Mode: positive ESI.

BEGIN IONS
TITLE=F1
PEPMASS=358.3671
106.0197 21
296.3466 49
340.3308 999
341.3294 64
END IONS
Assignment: Tentative composition C22H48NO2+. Observed at 84.4 min. Energy setting: 35.

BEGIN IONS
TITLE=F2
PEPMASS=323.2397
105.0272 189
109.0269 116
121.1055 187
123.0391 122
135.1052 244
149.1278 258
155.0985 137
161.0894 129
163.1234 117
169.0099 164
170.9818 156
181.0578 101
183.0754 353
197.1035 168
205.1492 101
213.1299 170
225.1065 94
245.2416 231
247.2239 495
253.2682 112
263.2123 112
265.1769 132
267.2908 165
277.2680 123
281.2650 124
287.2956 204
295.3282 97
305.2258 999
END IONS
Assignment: Small ions: 149.1278 C6H17N2O2+. Observed at 83.0 min. Energy setting: 35.

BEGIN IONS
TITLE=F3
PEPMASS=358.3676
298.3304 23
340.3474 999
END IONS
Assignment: Tentative composition C22H48NO2+. Much of the strong signal is not assigned to this ion. Observed at 83.2 min. Energy setting: 35.

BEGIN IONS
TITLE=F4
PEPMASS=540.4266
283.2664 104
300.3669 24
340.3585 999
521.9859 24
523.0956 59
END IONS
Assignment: Tentative formulas, best first: C31H58NO6+ (score 0.39, explains 53%). Observed at 82.5 min. Energy setting: 35.

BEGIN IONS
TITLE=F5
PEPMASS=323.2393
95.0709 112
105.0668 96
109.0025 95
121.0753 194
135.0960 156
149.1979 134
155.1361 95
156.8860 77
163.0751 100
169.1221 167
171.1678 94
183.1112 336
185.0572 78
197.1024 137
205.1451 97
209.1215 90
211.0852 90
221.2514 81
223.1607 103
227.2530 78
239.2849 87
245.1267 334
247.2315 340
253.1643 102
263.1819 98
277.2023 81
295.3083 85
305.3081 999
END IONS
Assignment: No confident match or formula. Observed at 84.3 min. Energy setting: 35.

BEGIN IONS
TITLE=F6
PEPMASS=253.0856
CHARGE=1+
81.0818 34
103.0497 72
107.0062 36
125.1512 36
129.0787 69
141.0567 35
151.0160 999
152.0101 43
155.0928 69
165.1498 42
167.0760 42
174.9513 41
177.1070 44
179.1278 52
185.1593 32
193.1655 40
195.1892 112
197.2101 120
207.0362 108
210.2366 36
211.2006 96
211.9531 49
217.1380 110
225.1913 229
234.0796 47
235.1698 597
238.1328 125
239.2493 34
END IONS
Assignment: Small ions: 103.0497 C3H7N2O2+. Observed at 83.4 min. Energy setting: 35.

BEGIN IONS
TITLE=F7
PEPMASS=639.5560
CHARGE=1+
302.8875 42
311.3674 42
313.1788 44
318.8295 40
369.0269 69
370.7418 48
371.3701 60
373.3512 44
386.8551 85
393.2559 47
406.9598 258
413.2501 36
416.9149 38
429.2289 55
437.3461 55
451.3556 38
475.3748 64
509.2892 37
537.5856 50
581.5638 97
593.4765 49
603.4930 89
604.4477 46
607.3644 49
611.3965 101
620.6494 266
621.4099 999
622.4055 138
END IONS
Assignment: Tentative composition C39H75O6+. A better scan would help confirm this. Much of the strong signal is not assigned to this ion. Observed at 82.8 min. Energy setting: 35.

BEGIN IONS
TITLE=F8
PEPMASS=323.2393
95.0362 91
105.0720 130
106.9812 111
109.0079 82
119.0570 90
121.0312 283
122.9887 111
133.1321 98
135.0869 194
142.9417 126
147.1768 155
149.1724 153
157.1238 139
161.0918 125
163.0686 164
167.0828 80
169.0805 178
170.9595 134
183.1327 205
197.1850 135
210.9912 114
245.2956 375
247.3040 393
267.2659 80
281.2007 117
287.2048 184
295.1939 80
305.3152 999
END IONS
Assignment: No confident match or formula. Observed at 83.5 min. Energy setting: 35.

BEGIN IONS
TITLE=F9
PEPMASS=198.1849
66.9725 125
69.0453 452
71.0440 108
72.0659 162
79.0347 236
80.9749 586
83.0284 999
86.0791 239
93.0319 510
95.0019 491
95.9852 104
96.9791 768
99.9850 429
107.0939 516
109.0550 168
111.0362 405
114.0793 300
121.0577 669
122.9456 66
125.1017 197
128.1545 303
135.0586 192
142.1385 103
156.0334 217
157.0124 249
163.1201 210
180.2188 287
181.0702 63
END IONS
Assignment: Tentative composition C12H24NO+. Much of the strong signal is not assigned to this ion. Observed at 83.3 min. Energy setting: 35.

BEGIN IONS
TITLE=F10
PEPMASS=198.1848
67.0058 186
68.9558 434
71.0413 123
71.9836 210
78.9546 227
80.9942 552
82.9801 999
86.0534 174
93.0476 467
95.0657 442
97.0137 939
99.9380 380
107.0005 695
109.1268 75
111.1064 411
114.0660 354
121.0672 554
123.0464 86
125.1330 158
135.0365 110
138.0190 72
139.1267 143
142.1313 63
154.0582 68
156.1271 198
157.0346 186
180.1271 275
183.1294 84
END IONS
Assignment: Small ions: 125.1330 C9H17+. Observed at 82.9 min. Energy setting: 35.

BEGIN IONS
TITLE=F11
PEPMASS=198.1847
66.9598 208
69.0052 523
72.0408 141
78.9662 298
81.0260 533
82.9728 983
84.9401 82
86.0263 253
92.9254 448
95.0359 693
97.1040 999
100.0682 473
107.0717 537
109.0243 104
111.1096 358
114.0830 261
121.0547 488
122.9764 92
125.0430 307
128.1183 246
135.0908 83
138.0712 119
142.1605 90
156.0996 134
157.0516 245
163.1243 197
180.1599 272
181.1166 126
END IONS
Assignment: Small ions: 128.1183 C6H14N3+. Observed at 82.6 min. Energy setting: 35.

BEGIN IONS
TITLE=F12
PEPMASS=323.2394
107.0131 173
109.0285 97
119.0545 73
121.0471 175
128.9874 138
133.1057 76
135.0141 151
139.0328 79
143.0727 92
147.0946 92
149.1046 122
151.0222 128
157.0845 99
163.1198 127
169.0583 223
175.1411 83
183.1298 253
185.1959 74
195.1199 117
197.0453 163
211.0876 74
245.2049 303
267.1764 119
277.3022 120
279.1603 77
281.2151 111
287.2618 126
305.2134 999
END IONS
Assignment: Neutral losses: HCl to 287.2618, C4H8 to 267.1764. Small ions: 109.0285 C6H5O2+. Observed at 83.1 min. Energy setting: 35.

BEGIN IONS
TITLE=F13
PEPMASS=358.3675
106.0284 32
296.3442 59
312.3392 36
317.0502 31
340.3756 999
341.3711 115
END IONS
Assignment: Tentative composition C22H48NO2+. Much of the strong signal is not assigned to this ion. Observed at 82.8 min. Energy setting: 35.

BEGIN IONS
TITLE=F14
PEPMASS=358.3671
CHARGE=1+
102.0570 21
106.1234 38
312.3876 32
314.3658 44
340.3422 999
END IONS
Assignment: The ion is C22H48NO2+. A better scan would help confirm this. Much of the strong signal is not assigned to this ion. Observed at 82.7 min. Energy setting: 35.

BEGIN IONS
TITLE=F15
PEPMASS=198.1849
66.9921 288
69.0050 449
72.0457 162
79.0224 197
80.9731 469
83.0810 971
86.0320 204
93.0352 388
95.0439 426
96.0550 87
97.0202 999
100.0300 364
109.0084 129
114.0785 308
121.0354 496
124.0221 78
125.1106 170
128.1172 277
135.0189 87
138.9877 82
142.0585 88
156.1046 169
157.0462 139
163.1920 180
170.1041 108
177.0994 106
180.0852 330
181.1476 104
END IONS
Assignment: Tentative composition C12H24NO+. Much of the strong signal is not assigned to this ion. Observed at 83.3 min. Energy setting: 35.

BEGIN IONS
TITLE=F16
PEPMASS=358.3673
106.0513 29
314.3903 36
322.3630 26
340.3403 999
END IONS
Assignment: Tentative composition C22H48NO2+. Much of the strong signal is not assigned to this ion. Observed at 83.1 min. Energy setting: 35.

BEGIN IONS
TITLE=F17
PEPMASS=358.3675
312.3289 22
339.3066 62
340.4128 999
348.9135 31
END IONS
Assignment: Tentative composition C22H48NO2+. Much of the strong signal is not assigned to this ion. Observed at 83.7 min. Energy setting: 35.

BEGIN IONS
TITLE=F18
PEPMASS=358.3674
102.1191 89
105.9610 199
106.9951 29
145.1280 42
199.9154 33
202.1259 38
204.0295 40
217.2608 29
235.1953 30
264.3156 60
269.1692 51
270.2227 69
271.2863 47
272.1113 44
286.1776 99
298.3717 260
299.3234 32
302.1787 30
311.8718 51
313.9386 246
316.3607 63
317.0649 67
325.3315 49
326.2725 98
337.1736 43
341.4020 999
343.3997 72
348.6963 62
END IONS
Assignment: Tentative composition C22H48NO2+. Much of the strong signal is not assigned to this ion. Observed at 83.7 min. Energy setting: 35.

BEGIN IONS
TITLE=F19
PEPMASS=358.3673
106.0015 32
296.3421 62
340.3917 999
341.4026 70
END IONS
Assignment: Tentative composition C22H48NO2+. Much of the strong signal is not assigned to this ion. Observed at 84.1 min. Energy setting: 35.

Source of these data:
Instrument: LTQ-FT (Thermo Fisher Scientific)
This injection: blank or medium control
Dataset: LC-MS analysis of parsley
